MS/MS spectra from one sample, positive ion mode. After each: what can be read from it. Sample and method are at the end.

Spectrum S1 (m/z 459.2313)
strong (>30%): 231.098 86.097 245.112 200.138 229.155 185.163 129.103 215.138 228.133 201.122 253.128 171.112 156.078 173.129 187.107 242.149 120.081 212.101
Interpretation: Small ions: 173.129 C8H17N2O2+, 129.103 C6H13N2O+, 120.081 C8H10N+, 86.097 C5H12N+. No formula scored well. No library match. Eluted at 3.0 min.

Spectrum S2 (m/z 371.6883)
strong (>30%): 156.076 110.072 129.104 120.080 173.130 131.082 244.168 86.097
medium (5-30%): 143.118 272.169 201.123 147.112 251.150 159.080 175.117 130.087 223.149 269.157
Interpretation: Small ions: 143.118 C7H15N2O+, 131.082 C5H11N2O2+. No formula scored well. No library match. Eluted at 3.0 min.

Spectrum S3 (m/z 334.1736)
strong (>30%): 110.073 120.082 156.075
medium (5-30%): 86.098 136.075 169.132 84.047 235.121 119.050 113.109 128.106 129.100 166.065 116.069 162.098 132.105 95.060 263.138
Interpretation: Ion formula probably C17H24N3O4+. Eluted at 3.1 min.

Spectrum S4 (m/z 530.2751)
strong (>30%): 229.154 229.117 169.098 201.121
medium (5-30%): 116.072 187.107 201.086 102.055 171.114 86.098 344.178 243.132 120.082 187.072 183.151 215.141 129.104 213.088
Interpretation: Small ions: 169.098 C8H13N2O2+, 116.072 C5H10NO2+, 102.055 C4H8NO2+. No formula scored well. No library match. Eluted at 3.1 min.

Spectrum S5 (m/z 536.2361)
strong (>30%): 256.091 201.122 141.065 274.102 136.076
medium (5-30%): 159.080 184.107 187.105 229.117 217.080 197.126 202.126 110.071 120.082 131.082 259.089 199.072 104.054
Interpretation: Small ions: 136.076 C8H10NO+, 131.082 C5H11N2O2+, 110.071 C5H8N3+. No formula scored well. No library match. Eluted at 3.1 min.

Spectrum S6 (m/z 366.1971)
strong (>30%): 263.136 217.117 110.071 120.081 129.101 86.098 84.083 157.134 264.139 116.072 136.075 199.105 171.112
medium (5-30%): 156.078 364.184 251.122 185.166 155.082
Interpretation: Small ions: 157.134 C8H17N2O+, 120.081 C8H10N+, 110.071 C5H8N3+. No formula scored well. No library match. Eluted at 3.1 min.

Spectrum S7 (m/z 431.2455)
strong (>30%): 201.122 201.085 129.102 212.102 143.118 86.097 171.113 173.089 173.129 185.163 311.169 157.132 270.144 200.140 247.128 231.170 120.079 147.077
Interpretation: Small ions: 173.129 C8H17N2O2+, 147.077 C5H11N2O3+, 129.102 C6H13N2O+, 86.097 C5H12N+. No formula scored well. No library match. Eluted at 3.1 min.

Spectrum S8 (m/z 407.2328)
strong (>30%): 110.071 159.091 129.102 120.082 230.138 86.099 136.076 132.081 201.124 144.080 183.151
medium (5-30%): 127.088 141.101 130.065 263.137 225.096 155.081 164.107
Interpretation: Small ions: 132.081 C9H10N+, 110.071 C5H8N3+. No formula scored well. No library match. Eluted at 3.1 min.

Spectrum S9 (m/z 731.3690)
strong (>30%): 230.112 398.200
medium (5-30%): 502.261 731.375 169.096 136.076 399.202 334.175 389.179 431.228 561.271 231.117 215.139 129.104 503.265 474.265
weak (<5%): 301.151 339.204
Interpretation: Ion formula probably C34H51N8O10+. Eluted at 3.1 min.

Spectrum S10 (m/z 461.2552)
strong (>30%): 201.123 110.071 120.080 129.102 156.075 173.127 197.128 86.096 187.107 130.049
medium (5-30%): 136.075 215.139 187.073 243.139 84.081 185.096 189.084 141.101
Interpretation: Small ions: 120.080 C8H10N+, 110.071 C5H8N3+, 86.096 C5H12N+, 84.081 C5H10N+. No formula scored well. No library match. Eluted at 3.1 min.

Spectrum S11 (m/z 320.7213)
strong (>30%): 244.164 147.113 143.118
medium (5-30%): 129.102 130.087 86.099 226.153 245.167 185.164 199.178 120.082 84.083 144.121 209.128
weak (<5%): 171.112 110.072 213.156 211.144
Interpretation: Small ions: 120.082 C8H10N+. No formula scored well. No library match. Eluted at 3.1 min.

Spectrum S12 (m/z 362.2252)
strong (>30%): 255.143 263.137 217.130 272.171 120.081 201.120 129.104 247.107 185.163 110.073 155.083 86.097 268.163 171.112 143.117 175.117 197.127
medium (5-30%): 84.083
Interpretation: Small ions: 120.081 C8H10N+, 86.097 C5H12N+. No formula scored well. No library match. Eluted at 3.1 min.

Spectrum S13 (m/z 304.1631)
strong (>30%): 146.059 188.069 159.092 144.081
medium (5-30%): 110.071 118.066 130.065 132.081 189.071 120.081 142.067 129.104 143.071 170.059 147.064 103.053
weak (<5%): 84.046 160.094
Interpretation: The ion is C16H22N3O3+. This scan alone may not settle the call. Eluted at 3.1 min.

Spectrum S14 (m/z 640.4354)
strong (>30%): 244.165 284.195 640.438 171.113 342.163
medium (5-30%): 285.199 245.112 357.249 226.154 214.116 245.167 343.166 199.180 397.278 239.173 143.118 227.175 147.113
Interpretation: C31H58N7O7+; most likely C31H57N7O7 as [M+H]+. No structure assigned. (p = 0.87). Eluted at 3.1 min.
Peaks:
143.118 C7H15N2O+
147.113 C6H15N2O2+
171.113 C8H15N2O2+
199.180 C11H23N2O+
226.154 C9H18N6O+•
227.175 C12H23N2O2+
245.112 C8H15N5O4+•
284.195 C12H24N6O2+•
342.163 C24H22O2+•
357.249 C17H33N4O4+
397.278 C15H37N6O6+
640.438 precursor

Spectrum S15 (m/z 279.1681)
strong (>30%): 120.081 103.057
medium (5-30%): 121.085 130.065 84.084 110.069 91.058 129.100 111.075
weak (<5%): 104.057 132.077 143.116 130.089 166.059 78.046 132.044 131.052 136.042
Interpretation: C15H23N2O3+; most likely C15H22N2O3 as [M+H]+. No structure assigned. Likely class: Carboxylic acids and derivatives. (p = 0.90). Eluted at 3.1 min.
Peaks:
120.081 C8H10N+
130.065 C9H8N+

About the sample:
Source: Mus musculus
Acquired on: maXis 4G
Sample metadata: extract: methanol-water (7:3); material: duodenum; treatment: vehicle
Title: Bile acids gavage experiment
